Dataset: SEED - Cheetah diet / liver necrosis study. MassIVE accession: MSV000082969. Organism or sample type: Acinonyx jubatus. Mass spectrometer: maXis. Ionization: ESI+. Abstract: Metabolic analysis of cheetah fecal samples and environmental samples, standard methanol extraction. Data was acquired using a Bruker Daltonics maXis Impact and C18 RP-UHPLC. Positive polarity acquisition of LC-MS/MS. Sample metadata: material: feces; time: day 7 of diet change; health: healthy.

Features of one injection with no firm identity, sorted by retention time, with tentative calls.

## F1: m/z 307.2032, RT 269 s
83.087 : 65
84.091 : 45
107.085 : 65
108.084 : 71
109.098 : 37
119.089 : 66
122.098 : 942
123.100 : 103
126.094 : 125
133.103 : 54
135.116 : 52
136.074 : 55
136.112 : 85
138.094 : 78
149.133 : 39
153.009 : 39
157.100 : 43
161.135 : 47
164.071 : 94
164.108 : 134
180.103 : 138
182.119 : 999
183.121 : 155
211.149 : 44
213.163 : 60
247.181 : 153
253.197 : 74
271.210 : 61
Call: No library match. Ranked ion formulas (unconfirmed): C17H27N2O3+, score 0.28. Low-mass fragments fit 164.108 C10H14NO+, 122.098 C8H12N+.

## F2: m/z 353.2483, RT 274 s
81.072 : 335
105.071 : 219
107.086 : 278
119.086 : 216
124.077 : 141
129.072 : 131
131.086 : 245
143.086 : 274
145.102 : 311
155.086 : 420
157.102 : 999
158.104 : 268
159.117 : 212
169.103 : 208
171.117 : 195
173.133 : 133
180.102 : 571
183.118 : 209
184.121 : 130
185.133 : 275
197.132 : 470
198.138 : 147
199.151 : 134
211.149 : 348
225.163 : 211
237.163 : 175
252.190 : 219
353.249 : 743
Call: Likely formula C24H36O4 ([M+H-2H2O]+, ion C24H33O2+). Likely class: Steroids and steroid derivatives. Confidence 0.88.
Peak assignments: 353.249 C24H33O2+ (precursor); 252.190 C19H24+•; 211.149 C16H19+; 185.133 C14H17+; 183.118 C14H15+; 173.133 C13H17+; 171.117 C13H15+; 169.103 C13H13+; 159.117 C12H15+; 157.102 C12H13+; 155.086 C12H11+; 145.102 C11H13+; 143.086 C11H11+; 131.086 C10H11+; 119.086 C9H11+; 107.086 C8H11+; 105.071 C8H9+

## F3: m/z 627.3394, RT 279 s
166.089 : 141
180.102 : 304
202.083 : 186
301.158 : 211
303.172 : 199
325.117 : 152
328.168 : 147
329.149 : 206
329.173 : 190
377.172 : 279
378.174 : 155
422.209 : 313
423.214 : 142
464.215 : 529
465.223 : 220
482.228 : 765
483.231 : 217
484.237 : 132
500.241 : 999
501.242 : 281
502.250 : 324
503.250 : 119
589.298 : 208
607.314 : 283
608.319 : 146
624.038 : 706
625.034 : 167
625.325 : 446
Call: Tentative composition C33H47N4O8+. Another ion of the same compound would help confirm this. Confidence 0.78.
Peak assignments: 502.250 C30H34N2O5+•; 500.241 C26H34N3O7+; 484.237 C27H34NO7+; 465.223 C23H33N2O8+; 422.209 C24H28N3O4+; 377.172 C19H25N2O6+; 329.173 C15H25N2O6+; 328.168 C18H22N3O3+; 325.117 C13H17N4O6+; 303.172 C17H23N2O3+; 301.158 C20H19N3+•; 202.083 C7H12N3O4+; 180.102 C10H14NO2+

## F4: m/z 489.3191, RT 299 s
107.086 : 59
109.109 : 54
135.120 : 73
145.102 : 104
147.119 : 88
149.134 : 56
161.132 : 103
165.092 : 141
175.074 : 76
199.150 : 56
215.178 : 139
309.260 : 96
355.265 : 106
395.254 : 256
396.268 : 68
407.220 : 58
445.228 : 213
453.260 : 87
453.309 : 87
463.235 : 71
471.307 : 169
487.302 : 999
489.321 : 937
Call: Composition C27H46NaO6+; not identified further. Another ion of the same compound would help confirm this.

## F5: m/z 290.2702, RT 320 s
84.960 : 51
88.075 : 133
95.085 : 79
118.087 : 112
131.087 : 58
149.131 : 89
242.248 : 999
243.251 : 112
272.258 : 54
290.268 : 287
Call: Likely formula C16H35NO3 ([M+H]+, ion C16H36NO3+). Likely class: Organonitrogen compounds. Confidence 0.80.
Peak assignments: 290.268 C16H36NO3+ (precursor); 272.258 C16H34NO2+; 242.248 C15H32NO+; 118.087 C5H12NO2+; 95.085 C7H11+; 88.075 C4H10NO+
Possible structures for C16H35NO3 [M+H]+ (probability): 0.46 N,N-bis(2-hydroxyethyl)dodecan-1-amine oxide, CCCCCCCCCCCC[N+]([O-])(CCO)CCO; 0.54 other
